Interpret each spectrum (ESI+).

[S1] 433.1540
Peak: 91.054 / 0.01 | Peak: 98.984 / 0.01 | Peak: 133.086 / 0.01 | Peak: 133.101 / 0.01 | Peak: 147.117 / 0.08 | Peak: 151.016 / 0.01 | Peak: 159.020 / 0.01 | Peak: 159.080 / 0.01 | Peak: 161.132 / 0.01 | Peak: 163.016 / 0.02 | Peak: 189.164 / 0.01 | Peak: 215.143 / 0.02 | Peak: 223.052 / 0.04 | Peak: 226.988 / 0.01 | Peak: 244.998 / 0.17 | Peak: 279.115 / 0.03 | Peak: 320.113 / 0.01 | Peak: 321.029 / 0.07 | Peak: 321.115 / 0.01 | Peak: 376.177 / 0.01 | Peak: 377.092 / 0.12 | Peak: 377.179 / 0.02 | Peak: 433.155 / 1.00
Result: Losses from the precursor: C4H8 to 377.092. Low-mass fragments fit 147.117 C11H15+. Candidate ion formulas, none certain: C24H27NaO4P+ (89% of fragment height). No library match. Retention 194 s.

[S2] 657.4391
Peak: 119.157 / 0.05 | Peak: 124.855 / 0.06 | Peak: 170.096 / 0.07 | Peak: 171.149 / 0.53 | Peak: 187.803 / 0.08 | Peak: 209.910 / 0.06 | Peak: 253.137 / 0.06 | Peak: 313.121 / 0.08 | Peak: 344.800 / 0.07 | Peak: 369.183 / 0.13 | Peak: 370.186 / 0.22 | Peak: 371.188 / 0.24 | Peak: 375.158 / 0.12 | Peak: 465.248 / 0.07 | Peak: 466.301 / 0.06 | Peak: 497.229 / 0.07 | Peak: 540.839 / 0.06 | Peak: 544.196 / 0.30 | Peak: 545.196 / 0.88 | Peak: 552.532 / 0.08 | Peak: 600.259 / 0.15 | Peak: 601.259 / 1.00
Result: Low-mass fragments fit 171.149 C9H19N2O+, 170.096 C12H12N+. No formula scored well. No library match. Retention 196 s.

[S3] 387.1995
Peak: 123.042 / 0.11 "C5H8NaO2+" | Peak: 128.954 / 0.20 | Peak: 137.057 / 0.16 "C6H10NaO2+" | Peak: 163.073 / 0.03 "C8H12NaO2+" | Peak: 181.084 / 0.35 "C8H14NaO3+" | Peak: 183.063 / 0.22 "C7H12NaO4+" | Peak: 195.099 / 0.57 "C9H16NaO3+" | Peak: 234.917 / 0.06 | Peak: 239.126 / 0.15 "C11H20NaO4+" | Peak: 253.141 / 0.16 "C12H22NaO4+" | Peak: 255.121 / 0.35 "C11H20NaO5+" | Peak: 313.162 / 0.48 "C14H26NaO6+ (C3H6O2 lost)" | Peak: 387.199 / 1.00 "precursor"
Result: Likely formula C17H32O8 ([M+Na]+, ion C17H32NaO8+). This scan alone may not settle the call. Retention 203 s.

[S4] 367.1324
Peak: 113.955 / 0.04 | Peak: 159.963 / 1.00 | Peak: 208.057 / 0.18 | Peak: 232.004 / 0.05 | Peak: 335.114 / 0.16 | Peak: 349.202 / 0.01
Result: Composition C17H23N2O5S+; not identified further. This scan alone may not settle the call. Much of the strong signal is not assigned to this ion. Retention 227 s.

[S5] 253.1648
Peak: 103.075 / 1.00 "C5H11O2+" | Peak: 123.081 / 0.03 | Peak: 123.117 / 0.22 "C9H15+" | Peak: 133.086 / 0.40 "C6H13O3+" | Peak: 140.143 / 0.09 | Peak: 147.102 / 0.17 "C7H15O3+" | Peak: 165.113 / 0.02 | Peak: 177.112 / 0.06 "C8H17O4+ (C3H8O2 lost)" | Peak: 180.102 / 0.20 | Peak: 180.138 / 0.07 | Peak: 195.100 / 0.10 | Peak: 209.138 / 0.02 | Peak: 235.133 / 0.02 | Peak: 235.168 / 0.03 | Peak: 236.030 / 0.02 | Peak: 236.165 / 0.03 | Peak: 236.201 / 0.07
Result: [M+H]+ of C11H24O6; best candidate, uncertain: 2,5,8,11,14-Pentaoxahexadecan-16-ol, COCCOCCOCCOCCOCCO. Retention 231 s.
Possible structures for C11H24O6 [M+H]+ (probability): 2,5,8,11,14-Pentaoxahexadecan-16-ol, COCCOCCOCCOCCOCCO, p=0.61; something else, p=0.39

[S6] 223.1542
Peak: 113.059 / 0.02 | Peak: 117.091 / 1.00 "C6H13O2+" | Peak: 121.009 / 0.01 | Peak: 123.080 / 0.06 "C8H11O+" | Peak: 133.086 / 0.44 "C6H13O3+ (C4H10O2 lost)" | Peak: 135.102 / 0.04 "C6H15O3+ (C4H8O2 lost)" | Peak: 135.115 / 0.01 | Peak: 149.096 / 0.05 | Peak: 159.116 / 0.02 | Peak: 160.074 / 0.01 | Peak: 161.117 / 0.04 "C8H17O3+ (C2H6O2 lost)" | Peak: 163.075 / 0.01 | Peak: 163.112 / 0.04 | Peak: 164.958 / 0.02 | Peak: 165.092 / 0.02 | Peak: 166.128 / 0.01 | Peak: 177.112 / 0.05 "C8H17O4+ (C2H6O lost)" | Peak: 177.127 / 0.04 | Peak: 179.128 / 0.05 "C8H19O4+ (C2H4O lost)" | Peak: 187.111 / 0.02 | Peak: 205.085 / 0.03 | Peak: 205.122 / 0.06 | Peak: 207.033 / 0.06 | Peak: 209.012 / 0.02 | Peak: 212.097 / 0.01 | Peak: 223.157 / 0.26
Result: [M+H]+ of C10H22O5; best candidate, uncertain: 3,6,9,12-Tetraoxatetradecan-1-ol, CCOCCOCCOCCOCCO. Retention 236 s.
Possible structures for C10H22O5 [M+H]+ (probability): 3,6,9,12-Tetraoxatetradecan-1-ol, CCOCCOCCOCCOCCO, p=0.68; something else, p=0.32

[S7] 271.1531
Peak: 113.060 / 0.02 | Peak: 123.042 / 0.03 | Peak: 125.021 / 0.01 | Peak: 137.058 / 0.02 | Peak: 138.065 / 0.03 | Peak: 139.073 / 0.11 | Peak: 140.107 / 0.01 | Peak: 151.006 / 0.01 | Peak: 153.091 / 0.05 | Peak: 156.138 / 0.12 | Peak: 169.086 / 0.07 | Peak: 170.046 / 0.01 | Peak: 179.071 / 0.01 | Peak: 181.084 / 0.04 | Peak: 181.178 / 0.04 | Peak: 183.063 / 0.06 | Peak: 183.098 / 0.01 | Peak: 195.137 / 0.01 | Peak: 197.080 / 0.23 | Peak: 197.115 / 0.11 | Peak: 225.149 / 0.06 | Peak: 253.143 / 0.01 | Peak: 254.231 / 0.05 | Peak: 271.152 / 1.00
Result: Losses from the precursor: CH2O2 to 225.149. Low-mass fragments fit 113.060 C6H9O2+. No formula scored well. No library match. Retention 246 s.

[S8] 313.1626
Peak: 95.046 / 0.01 | Peak: 123.042 / 0.08 "C5H8NaO2+" | Peak: 137.057 / 0.03 | Peak: 138.065 / 0.07 | Peak: 140.144 / 0.04 | Peak: 165.053 / 0.01 | Peak: 181.084 / 0.67 "C8H14NaO3+" | Peak: 183.063 / 0.28 "C7H12NaO4+" | Peak: 195.099 / 0.10 "C9H16NaO3+" | Peak: 237.107 / 0.01 | Peak: 239.127 / 0.02 | Peak: 253.141 / 0.01 | Peak: 255.121 / 0.08 "C11H20NaO5+ (C3H6O lost)" | Peak: 255.156 / 0.01 | Peak: 271.167 / 0.03 | Peak: 283.116 / 0.01 | Peak: 295.150 / 0.01 | Peak: 313.162 / 1.00 "precursor"
Result: Likely formula C14H26O6 ([M+Na]+, ion C14H26NaO6+). Retention 248 s.

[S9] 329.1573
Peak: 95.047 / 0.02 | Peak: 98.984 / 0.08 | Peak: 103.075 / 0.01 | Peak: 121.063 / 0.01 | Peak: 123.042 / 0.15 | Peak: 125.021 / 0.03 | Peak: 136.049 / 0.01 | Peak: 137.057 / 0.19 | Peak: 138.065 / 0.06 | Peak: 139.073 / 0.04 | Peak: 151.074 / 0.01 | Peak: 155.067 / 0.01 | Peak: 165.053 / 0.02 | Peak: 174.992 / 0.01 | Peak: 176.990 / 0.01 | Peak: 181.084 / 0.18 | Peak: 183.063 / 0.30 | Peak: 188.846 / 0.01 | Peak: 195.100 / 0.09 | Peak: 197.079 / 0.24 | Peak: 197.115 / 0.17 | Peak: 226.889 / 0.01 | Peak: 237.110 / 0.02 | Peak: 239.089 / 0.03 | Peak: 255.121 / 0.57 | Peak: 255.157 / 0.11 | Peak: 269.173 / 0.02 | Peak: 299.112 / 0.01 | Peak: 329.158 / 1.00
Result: Losses from the precursor: C2H2O3 to 255.157, C5H8O4 to 197.115. Candidate ion formulas, none certain: C14H26NaO7+ (98% of fragment height). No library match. Retention 252 s.

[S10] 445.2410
Peak: 123.042 / 0.08 "C5H8NaO2+" | Peak: 137.057 / 0.09 "C6H10NaO2+" | Peak: 139.073 / 0.10 "C6H12NaO2+" | Peak: 140.081 / 0.03 | Peak: 151.072 / 0.03 "C7H12NaO2+" | Peak: 167.104 / 0.02 "C8H16NaO2+" | Peak: 179.105 / 0.03 "C9H16NaO2+" | Peak: 181.084 / 0.34 "C8H14NaO3+" | Peak: 183.063 / 0.17 "C7H12NaO4+" | Peak: 193.119 / 0.04 "C10H18NaO2+" | Peak: 195.100 / 0.45 "C9H16NaO3+" | Peak: 197.079 / 0.04 "C8H14NaO4+" | Peak: 197.115 / 0.04 "C9H18NaO3+" | Peak: 231.851 / 0.02 | Peak: 237.146 / 0.08 "C12H22NaO3+" | Peak: 239.125 / 0.15 "C11H20NaO4+" | Peak: 253.141 / 0.45 "C12H22NaO4+" | Peak: 255.121 / 0.07 "C11H20NaO5+" | Peak: 255.157 / 0.06 "C12H24NaO4+" | Peak: 295.153 / 0.02 | Peak: 297.168 / 0.03 "C14H26NaO5+" | Peak: 311.183 / 0.09 "C15H28NaO5+" | Peak: 313.163 / 0.36 "C14H26NaO6+" | Peak: 327.210 / 0.03 | Peak: 341.019 / 0.05 | Peak: 359.031 / 0.04 | Peak: 371.205 / 0.36 "C17H32NaO7+ (C3H6O2 lost)" | Peak: 385.255 / 0.14 | Peak: 415.191 / 0.02 | Peak: 445.241 / 1.00 "precursor"
Result: Tentative composition C20H38NaO9+. Retention 259 s.

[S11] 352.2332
Peak: 95.086 / 0.18 "C7H11+" | Peak: 97.065 / 0.46 "C6H9O+" | Peak: 99.044 / 0.15 "C5H7O2+" | Peak: 101.060 / 0.22 "C5H9O2+" | Peak: 103.027 / 0.10 | Peak: 111.081 / 0.22 "C7H11O+" | Peak: 113.060 / 1.00 "C6H9O2+" | Peak: 123.081 / 0.20 "C8H11O+" | Peak: 131.070 / 0.35 "C6H11O3+" | Peak: 141.092 / 0.12 | Peak: 153.115 / 0.09 | Peak: 310.226 / 0.10 | Peak: 327.110 / 0.10 | Peak: 340.339 / 0.10
Result: Likely formula C16H30O7 ([M+NH4]+, ion C16H34NO7+). Retention 263 s.

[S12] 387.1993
Peak: 98.938 / 0.01 | Peak: 121.062 / 0.01 | Peak: 123.042 / 0.10 "C5H8NaO2+" | Peak: 125.021 / 0.01 | Peak: 137.057 / 0.09 "C6H10NaO2+" | Peak: 138.066 / 0.03 | Peak: 139.073 / 0.06 "C6H12NaO2+" | Peak: 151.074 / 0.01 | Peak: 165.052 / 0.02 | Peak: 165.092 / 0.01 | Peak: 179.104 / 0.01 | Peak: 181.084 / 0.31 "C8H14NaO3+" | Peak: 183.063 / 0.29 "C7H12NaO4+" | Peak: 195.099 / 0.43 "C9H16NaO3+" | Peak: 197.079 / 0.05 "C8H14NaO4+" | Peak: 197.115 / 0.08 "C9H18NaO3+" | Peak: 211.091 / 0.01 | Peak: 235.132 / 0.01 | Peak: 237.111 / 0.01 | Peak: 237.146 / 0.02 "C12H22NaO3+" | Peak: 239.126 / 0.06 "C11H20NaO4+" | Peak: 251.721 / 0.01 | Peak: 253.141 / 0.12 "C12H22NaO4+" | Peak: 255.120 / 0.32 "C11H20NaO5+" | Peak: 255.157 / 0.16 "C12H24NaO4+" | Peak: 269.173 / 0.02 "C13H26NaO4+" | Peak: 295.153 / 0.01 | Peak: 297.132 / 0.02 | Peak: 301.867 / 0.01 | Peak: 313.162 / 0.34 "C14H26NaO6+ (C3H6O2 lost)" | Peak: 313.197 / 0.10 "C15H30NaO5+ (C2H2O3 lost)" | Peak: 325.070 / 0.01 | Peak: 327.214 / 0.11 | Peak: 329.158 / 0.01 | Peak: 357.156 / 0.02 | Peak: 387.201 / 1.00 "precursor"
Result: Likely formula C17H32O8 ([M+Na]+, ion C17H32NaO8+). Retention 264 s.

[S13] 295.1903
Peak: 95.085 / 0.16 "C7H11+" | Peak: 97.065 / 0.07 "C6H9O+" | Peak: 99.044 / 0.27 "C5H7O2+" | Peak: 101.059 / 0.06 "C5H9O2+" | Peak: 107.087 / 0.06 "C8H11+" | Peak: 109.101 / 0.20 "C8H13+" | Peak: 121.102 / 0.07 "C9H13+" | Peak: 123.042 / 0.07 | Peak: 123.080 / 0.25 "C8H11O+" | Peak: 135.116 / 0.11 "C10H15+" | Peak: 137.096 / 0.23 "C9H13O+" | Peak: 140.144 / 0.07 | Peak: 159.117 / 0.21 "C12H15+" | Peak: 173.098 / 0.05 | Peak: 177.127 / 0.13 "C12H17O+" | Peak: 181.083 / 0.06 | Peak: 221.116 / 0.13 | Peak: 225.041 / 0.07 | Peak: 237.110 / 0.20 | Peak: 237.147 / 0.15 | Peak: 238.284 / 0.04 | Peak: 262.261 / 0.04 | Peak: 275.322 / 0.05 | Peak: 277.140 / 0.08 | Peak: 278.218 / 0.07 | Peak: 295.188 / 1.00 "precursor"
Result: Tentative composition C17H27O4+. This scan alone may not settle the call. Retention 277 s.

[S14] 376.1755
Peak: 91.054 / 0.09 "C7H7+" | Peak: 97.064 / 0.06 "C6H9O+" | Peak: 123.081 / 0.08 "C8H11O+" | Peak: 128.953 / 0.08 | Peak: 146.169 / 0.04 | Peak: 191.105 / 0.05 | Peak: 207.156 / 0.05 | Peak: 263.047 / 0.18 | Peak: 264.050 / 0.29 "C12H10NO6+" | Peak: 274.334 / 0.05 | Peak: 282.321 / 0.06 | Peak: 292.756 / 0.04 | Peak: 319.110 / 0.23 | Peak: 320.113 / 1.00 "C16H18NO6+ (C4H8 lost)" | Peak: 360.824 / 0.06 | Peak: 376.175 / 0.56 "precursor"
Result: Tentative composition C20H26NO6+. This scan alone may not settle the call. Retention 286 s.

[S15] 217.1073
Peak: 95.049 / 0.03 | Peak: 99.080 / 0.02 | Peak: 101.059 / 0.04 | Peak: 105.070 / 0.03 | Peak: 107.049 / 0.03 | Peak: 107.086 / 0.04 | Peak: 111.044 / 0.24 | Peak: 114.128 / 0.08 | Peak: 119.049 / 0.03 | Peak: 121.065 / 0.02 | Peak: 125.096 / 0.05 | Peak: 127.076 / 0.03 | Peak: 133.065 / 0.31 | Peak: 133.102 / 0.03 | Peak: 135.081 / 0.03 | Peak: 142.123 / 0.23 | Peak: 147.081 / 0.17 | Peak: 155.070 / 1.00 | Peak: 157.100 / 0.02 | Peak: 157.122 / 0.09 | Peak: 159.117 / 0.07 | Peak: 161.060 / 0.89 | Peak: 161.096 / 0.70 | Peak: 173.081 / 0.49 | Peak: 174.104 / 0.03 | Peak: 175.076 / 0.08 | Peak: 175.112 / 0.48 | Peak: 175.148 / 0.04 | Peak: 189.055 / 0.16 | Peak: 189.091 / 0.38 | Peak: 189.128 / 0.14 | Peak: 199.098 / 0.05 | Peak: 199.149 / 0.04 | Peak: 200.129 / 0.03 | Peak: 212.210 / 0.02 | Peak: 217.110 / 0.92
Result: Low-mass fragments fit 173.081 C8H13O4+, 157.122 C9H17O2+, 155.070 C8H11O3+, 111.044 C6H7O2+. No formula scored well. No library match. Retention 294 s.

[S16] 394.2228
Peak: 102.127 / 0.08 "C6H16N+" | Peak: 131.071 / 0.05 | Peak: 135.080 / 0.09 "C9H11O+" | Peak: 163.833 / 0.04 | Peak: 170.812 / 0.04 | Peak: 188.072 / 0.04 | Peak: 209.117 / 1.00 "C12H17O3+" | Peak: 262.047 / 0.04 | Peak: 292.202 / 0.09 | Peak: 294.797 / 0.04 | Peak: 328.295 / 0.05 | Peak: 358.249 / 0.05 | Peak: 369.691 / 0.05 | Peak: 376.259 / 0.12 | Peak: 391.396 / 0.04 | Peak: 394.226 / 0.10 "precursor"
Result: Tentative composition C21H32NO6+. Retention 302 s.

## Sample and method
Sample origin: Homo sapiens
Mass spectrometer: LTQ Orbitrap Velos
This injection: method: lipidomics, positive mode; time: 18 hours; treatment: MERS-CoV delta16 mutant infection; material: Calu-3 2B4 cells
Title: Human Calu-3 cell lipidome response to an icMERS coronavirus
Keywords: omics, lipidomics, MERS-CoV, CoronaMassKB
